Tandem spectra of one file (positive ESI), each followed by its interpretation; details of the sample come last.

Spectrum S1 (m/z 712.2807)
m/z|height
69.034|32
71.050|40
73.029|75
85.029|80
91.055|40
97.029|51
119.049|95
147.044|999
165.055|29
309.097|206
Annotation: Ion C33H46NO16+, likely [M+NH4]+ of C33H42O16; structure open. Confidence 0.73. Collision energy 27.5.
Peaks:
71.050: C4H7O+
73.029: C3H5O2+
85.029: C4H5O2+
91.055: C7H7+
97.029: C5H5O2+
119.049: C8H7O+
147.044: C9H7O2+
309.097: C15H17O7+

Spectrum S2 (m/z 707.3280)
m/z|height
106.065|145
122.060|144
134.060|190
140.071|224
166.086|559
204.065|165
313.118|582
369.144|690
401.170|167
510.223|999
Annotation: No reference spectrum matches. Formula: undetermined. By mass alone: 140.071 C7H10NO2+, 122.060 C7H8NO+, 106.065 C7H8N+. Collision energy 27.5.

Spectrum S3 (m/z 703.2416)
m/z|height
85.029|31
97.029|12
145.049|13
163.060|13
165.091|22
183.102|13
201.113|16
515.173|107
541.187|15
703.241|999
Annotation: Tentative composition C29H44NaO18+. Confidence 0.59. Collision energy 27.5.
Peaks:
85.029: C4H5O2+
97.029: C5H5O2+
145.049: C6H9O4+
163.060: C6H11O5+
165.091: C10H13O2+
183.102: C10H15O3+
201.113: C10H17O4+
515.173: C21H32NaO13+ (loss of C8H12O5)
703.241: C29H44NaO18+ precursor

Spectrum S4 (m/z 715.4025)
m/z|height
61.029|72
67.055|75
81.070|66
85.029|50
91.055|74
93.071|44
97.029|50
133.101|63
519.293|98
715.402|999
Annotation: Ion C38H60NaO11+, likely [M+Na]+ of C38H60O11; structure open. Confidence 0.76. Collision energy 27.5.
Peaks:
61.029: C2H5O2+
67.055: C5H7+
81.070: C6H9+
85.029: C4H5O2+
91.055: C7H7+
93.071: C7H9+
97.029: C5H5O2+
133.101: C10H13+
519.293: C27H44NaO8+ (loss of C11H16O3)
715.402: C38H60NaO11+ precursor

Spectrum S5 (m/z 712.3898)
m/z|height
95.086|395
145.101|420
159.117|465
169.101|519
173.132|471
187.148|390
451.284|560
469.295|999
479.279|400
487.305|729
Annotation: Ion C36H58NO13+, likely [M+NH4]+ of C36H54O13; structure open. Confidence 0.83. Collision energy 27.5.
Peaks:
95.086: C7H11+
145.101: C11H13+
159.117: C12H15+
169.101: C13H13+
173.132: C13H17+
187.148: C14H19+
469.295: C29H41O5+
487.305: C29H43O6+

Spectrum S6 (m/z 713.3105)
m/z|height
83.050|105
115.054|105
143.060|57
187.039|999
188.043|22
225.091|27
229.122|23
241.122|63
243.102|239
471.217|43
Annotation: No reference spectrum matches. Formula: undetermined. By mass alone: 143.060 C9H7N2+, 115.054 C9H7+, 83.050 C5H7O+. Collision energy 27.5.

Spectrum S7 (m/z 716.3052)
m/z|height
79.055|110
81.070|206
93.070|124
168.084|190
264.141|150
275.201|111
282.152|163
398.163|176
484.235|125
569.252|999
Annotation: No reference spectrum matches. Formula: undetermined. By mass alone: 93.070 C7H9+, 81.070 C6H9+. Collision energy 27.5.

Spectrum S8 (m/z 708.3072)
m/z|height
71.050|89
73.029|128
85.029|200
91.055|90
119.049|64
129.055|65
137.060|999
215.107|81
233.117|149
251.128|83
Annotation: Ion C31H50NO17+, likely [M+NH4]+ of C31H46O17; structure open. Confidence 0.77. Collision energy 27.5.
Peaks:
71.050: C4H7O+
73.029: C3H5O2+
85.029: C4H5O2+
91.055: C7H7+
119.049: C8H7O+
129.055: C6H9O3+
137.060: C8H9O2+
215.107: C14H15O2+
233.117: C14H17O3+
251.128: C14H19O4+

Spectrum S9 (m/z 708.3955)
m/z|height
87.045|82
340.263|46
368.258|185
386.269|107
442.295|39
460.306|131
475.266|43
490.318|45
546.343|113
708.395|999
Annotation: Tentative composition C37H58NO12+. Confidence 0.58. Collision energy 27.5.
Peaks:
87.045: C4H7O2+
340.263: C23H34NO+
368.258: C24H34NO2+
386.269: C24H36NO3+
442.295: C27H40NO4+
460.306: C27H42NO5+
490.318: C28H44NO6+
546.343: C31H48NO7+ (loss of C6H10O5)
708.395: C37H58NO12+ precursor

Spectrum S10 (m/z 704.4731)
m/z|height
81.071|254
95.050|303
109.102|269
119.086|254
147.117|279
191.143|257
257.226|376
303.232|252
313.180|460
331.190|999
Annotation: Tentative composition C40H66NO9+. Confidence 0.83. Collision energy 27.5.
Peaks:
81.071: C6H9+
95.050: C6H7O+
109.102: C8H13+
119.086: C9H11+
147.117: C11H15+
191.143: C13H19O+
257.226: C19H29+
303.232: C20H31O2+
313.180: C20H25O3+
331.190: C20H27O4+

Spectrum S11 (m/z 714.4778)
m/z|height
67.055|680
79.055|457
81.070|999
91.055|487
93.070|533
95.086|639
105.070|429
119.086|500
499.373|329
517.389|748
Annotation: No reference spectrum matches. Formula: undetermined. By mass alone: 119.086 C9H11+, 105.070 C8H9+, 95.086 C7H11+, 93.070 C7H9+, 91.055 C7H7+, 81.070 C6H9+, 79.055 C6H7+. Possible markers: 91.055 (benzyl or tropylium). Collision energy 27.5.

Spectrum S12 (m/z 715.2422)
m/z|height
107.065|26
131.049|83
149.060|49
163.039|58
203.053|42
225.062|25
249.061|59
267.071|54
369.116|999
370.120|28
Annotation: Tentative composition C30H44NaO18+. Confidence 0.81. Collision energy 27.5.
Peaks:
131.049: C9H7O+
149.060: C9H9O2+
163.039: C9H7O3+
203.053: C6H12NaO6+
249.061: C9H13O8+
267.071: C9H15O9+
369.116: C15H22NaO9+

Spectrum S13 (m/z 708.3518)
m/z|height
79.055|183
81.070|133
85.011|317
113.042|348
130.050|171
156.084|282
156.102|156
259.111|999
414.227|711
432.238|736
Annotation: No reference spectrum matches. Formula: undetermined. By mass alone: 156.102 C8H14NO2+, 130.050 C5H8NO3+, 81.070 C6H9+, 79.055 C6H7+. Collision energy 27.5.

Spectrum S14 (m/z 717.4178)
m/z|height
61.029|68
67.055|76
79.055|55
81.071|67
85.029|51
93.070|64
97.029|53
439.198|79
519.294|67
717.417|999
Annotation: Ion C38H62NaO11+, likely [M+Na]+ of C38H62O11; structure open. Confidence 0.75. Collision energy 27.5.
Peaks:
61.029: C2H5O2+
67.055: C5H7+
79.055: C6H7+
81.071: C6H9+
85.029: C4H5O2+
93.070: C7H9+
97.029: C5H5O2+
439.198: C22H31O9+
519.294: C27H44NaO8+ (loss of C11H18O3)
717.417: C38H62NaO11+ precursor

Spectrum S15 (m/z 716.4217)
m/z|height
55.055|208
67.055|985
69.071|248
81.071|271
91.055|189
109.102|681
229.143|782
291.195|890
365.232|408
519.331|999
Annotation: Tentative composition C36H62NO13+. Confidence 0.63. Collision energy 27.5.
Peaks:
55.055: C4H7+
67.055: C5H7+
69.071: C5H9+
81.071: C6H9+
91.055: C7H7+
109.102: C8H13+
229.143: C12H21O4+
291.195: C18H27O3+
365.232: C21H33O5+
519.331: C30H47O7+ (loss of C6H15NO6)

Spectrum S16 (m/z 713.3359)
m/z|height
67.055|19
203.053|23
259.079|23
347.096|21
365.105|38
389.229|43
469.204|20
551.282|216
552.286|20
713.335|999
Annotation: Tentative composition C33H54NaO15+. Confidence 0.84. Collision energy 27.5.
Peaks:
67.055: C5H7+
203.053: C6H12NaO6+
259.079: C9H16NaO7+
347.096: C12H20NaO10+
365.105: C12H22NaO11+
469.204: C21H34NaO10+
551.282: C27H44NaO10+ (loss of C6H10O5)
713.335: C33H54NaO15+ precursor

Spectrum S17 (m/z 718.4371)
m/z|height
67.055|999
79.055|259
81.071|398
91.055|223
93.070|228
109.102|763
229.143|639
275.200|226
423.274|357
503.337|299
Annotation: Ion C36H64NO13+, likely [M+NH4]+ of C36H60O13; structure open. Confidence 0.77. Collision energy 27.5.
Peaks:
67.055: C5H7+
79.055: C6H7+
81.071: C6H9+
91.055: C7H7+
93.070: C7H9+
109.102: C8H13+
229.143: C12H21O4+
275.200: C18H27O2+
423.274: C24H39O6+

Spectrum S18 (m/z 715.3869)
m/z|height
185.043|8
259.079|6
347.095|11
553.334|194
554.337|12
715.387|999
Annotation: Ion C34H60NaO14+, likely [M+Na]+ of C34H60O14; structure open. Confidence 0.73. Collision energy 27.5.
Peaks:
185.043: C6H10NaO5+
347.095: C12H20NaO10+
553.334: C28H50NaO9+ (loss of C6H10O5)
715.387: C34H60NaO14+ precursor
Ranked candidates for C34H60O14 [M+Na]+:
3,6-di-O-acetyl-2-O-octadecanoyl-alpha,alpha-trehalose, CCCCCCCCCCCCCCCCCC(=O)OC1C(OC2OC(CO)C(O)C(O)C2O)OC(COC(C)=O)C(O)C1OC(C)=O (0.28)
CCOC(=O)CCCCCCCC=CCCCCCCC(C)OC1OC(COC(C)=O)C(O)C(O)C1OC1OC(CO)C(O)C(O)C1O (0.10)
none of these (0.62)

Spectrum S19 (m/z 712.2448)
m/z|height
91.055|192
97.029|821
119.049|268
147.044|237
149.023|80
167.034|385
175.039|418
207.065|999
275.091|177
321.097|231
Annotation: Tentatively COc1cc(C=CC(=O)OC2C(O)C(CO)OC2(CO)OC2OC(COC(=O)C=Cc3ccc(O)cc3)C(O)C(O)C2O)cc(OC)c1O or a related isomer (C32H38O17, [M+NH4]+). Confidence 0.60. Collision energy 27.5.
Peaks:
91.055: C7H7+
97.029: C5H5O2+
119.049: C8H7O+
147.044: C9H7O2+
149.023: C8H5O3+
167.034: C8H7O4+
175.039: C10H7O3+
207.065: C11H11O4+
275.091: C15H15O5+
321.097: C16H17O7+

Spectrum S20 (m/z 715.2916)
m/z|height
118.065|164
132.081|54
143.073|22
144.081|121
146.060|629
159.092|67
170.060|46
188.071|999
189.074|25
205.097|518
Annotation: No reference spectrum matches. Formula candidates: C32H47N2O16+ (95% of fragment height). By mass alone: 159.092 C10H11N2+, 144.081 C10H10N+, 132.081 C9H10N+, 118.065 C8H8N+. Collision energy 27.5.

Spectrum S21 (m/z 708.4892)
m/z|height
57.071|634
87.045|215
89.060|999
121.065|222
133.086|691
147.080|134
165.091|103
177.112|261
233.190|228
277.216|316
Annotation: [M+NH4]+ of C36H66O12; best candidate, uncertain: Octoxynol-11, CC(C)(C)CC(C)(C)c1ccc(OCCOCCOCCOCCOCCOCCOCCOCCOCCOCCOCCO)cc1. Confidence 0.64. Collision energy 27.5.
Peaks:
57.071: C4H9+
87.045: C4H7O2+
89.060: C4H9O2+
121.065: C8H9O+
133.086: C6H13O3+
147.080: C10H11O+
165.091: C10H13O2+
177.112: C8H17O4+
233.190: C16H25O+
277.216: C18H29O2+
Ranked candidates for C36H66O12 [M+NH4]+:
Octoxynol-11, CC(C)(C)CC(C)(C)c1ccc(OCCOCCOCCOCCOCCOCCOCCOCCOCCOCCOCCO)cc1 (0.64)
CCCCCCCCc1ccc(OCCOCCOCCOCCOCCOCCOCCOCCOCCOCCOCCO)cc1 (0.03)
none of these (0.33)

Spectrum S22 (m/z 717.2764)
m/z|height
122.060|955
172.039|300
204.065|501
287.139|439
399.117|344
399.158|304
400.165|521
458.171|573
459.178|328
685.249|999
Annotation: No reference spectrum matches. Formula: undetermined. By mass alone: 122.060 C7H8NO+. Collision energy 27.5.

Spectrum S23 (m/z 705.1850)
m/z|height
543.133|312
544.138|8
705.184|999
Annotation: Tentative composition C27H38NaO20+. Confidence 0.67. Collision energy 27.5.
Peaks:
543.133: C21H28NaO15+ (loss of C6H10O5)
705.184: C27H38NaO20+ precursor

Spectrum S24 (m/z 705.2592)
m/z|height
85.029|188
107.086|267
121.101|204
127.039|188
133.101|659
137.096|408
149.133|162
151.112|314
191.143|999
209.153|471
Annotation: Ion C31H45O18+, likely [M+H]+ of C31H44O18; structure open. Likely class: Fatty Acyls. Confidence 0.85. Collision energy 27.5.
Peaks:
85.029: C4H5O2+
107.086: C8H11+
121.101: C9H13+
127.039: C6H7O3+
133.101: C10H13+
137.096: C9H13O+
149.133: C11H17+
151.112: C10H15O+
191.143: C13H19O+
209.153: C13H21O2+

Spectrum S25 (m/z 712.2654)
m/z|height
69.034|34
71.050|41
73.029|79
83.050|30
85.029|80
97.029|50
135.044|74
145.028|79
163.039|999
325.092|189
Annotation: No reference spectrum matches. Formula candidates: C29H46NO19+ (77% of fragment height). Top candidate: [M+NH4]+ of C29H42O19. Under C29H46NO19+: fragment formulas: 325.092 C15H17O8+, 163.039 C9H7O3+, 145.028 C9H5O2+, 135.044 C8H7O2+, 97.029 C5H5O2+, 85.029 C4H5O2+, 73.029 C3H5O2+, 71.050 C4H7O+. Collision energy 27.5.

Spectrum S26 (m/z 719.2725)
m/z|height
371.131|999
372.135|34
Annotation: Tentative composition C30H48NaO18+. Confidence 0.82. Collision energy 27.5.
Peaks:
371.131: C15H24NaO9+

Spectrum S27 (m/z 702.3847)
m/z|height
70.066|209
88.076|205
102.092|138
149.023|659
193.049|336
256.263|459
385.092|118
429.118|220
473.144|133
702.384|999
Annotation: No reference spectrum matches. Formula candidates: C38H56NO11+ (82% of fragment height). Top candidate: [M+H]+ of C38H55NO11. Under C38H56NO11+: assigned ions: 473.144 C24H25O10+, 429.118 C22H21O9+, 385.092 C20H17O8+, 256.263 C16H34NO+, 193.049 C10H9O4+, 149.023 C8H5O3+, 102.092 C5H12NO+, 88.076 C4H10NO+, 70.066 C4H8N+. Collision energy 27.5.

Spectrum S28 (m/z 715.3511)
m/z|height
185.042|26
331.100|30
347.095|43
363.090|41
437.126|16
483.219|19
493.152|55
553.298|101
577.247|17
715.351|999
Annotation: Ion C33H56NaO15+, likely [M+Na]+ of C33H56O15; structure open. Confidence 0.80. Collision energy 27.5.
Peaks:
185.042: C6H10NaO5+
331.100: C12H20NaO9+
347.095: C12H20NaO10+
363.090: C12H20NaO11+
437.126: C15H26NaO13+
483.219: C22H36NaO10+
493.152: C18H30NaO14+
553.298: C27H46NaO10+ (loss of C6H10O5)
577.247: C24H42NaO14+ (loss of C9H14O)
715.351: C33H56NaO15+ precursor

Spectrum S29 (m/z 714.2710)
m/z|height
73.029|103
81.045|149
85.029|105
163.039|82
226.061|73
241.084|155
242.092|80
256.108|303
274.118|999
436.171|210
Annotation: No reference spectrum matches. Formula candidates: C23H48N5O18S+ (92% of fragment height). By mass alone: 85.029 C4H5O2+, 81.045 C4H5N2+. Collision energy 27.5.

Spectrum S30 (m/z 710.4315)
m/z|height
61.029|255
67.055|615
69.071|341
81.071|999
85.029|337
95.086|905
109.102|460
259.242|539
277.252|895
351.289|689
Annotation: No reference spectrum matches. Formula candidates: C34H64NO14+ (81% of fragment height). By mass alone: 109.102 C8H13+, 95.086 C7H11+, 85.029 C4H5O2+, 81.071 C6H9+. Collision energy 27.5.

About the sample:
Organism listed for the study: Leonurus japonicus
MS platform: Q Exactive
Data set: Reference metabolome of Leonurus japonicus, several tissues, redundant spectra removed
